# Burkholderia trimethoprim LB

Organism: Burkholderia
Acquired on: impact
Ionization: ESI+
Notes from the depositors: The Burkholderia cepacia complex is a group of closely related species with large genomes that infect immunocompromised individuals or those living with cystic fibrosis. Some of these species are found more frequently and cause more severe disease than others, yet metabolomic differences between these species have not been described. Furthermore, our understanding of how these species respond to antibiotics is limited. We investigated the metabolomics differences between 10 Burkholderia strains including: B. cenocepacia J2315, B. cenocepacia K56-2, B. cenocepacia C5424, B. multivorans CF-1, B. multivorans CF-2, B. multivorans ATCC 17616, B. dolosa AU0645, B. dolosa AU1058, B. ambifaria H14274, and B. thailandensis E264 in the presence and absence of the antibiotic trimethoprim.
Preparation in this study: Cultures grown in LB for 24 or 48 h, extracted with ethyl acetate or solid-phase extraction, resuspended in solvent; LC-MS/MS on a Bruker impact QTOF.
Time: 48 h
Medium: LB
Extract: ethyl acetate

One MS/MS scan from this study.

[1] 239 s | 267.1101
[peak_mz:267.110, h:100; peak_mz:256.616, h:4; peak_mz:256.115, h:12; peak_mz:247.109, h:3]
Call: Tentative composition C14H16N2NaO2+. Another ion of the same compound would help confirm this.
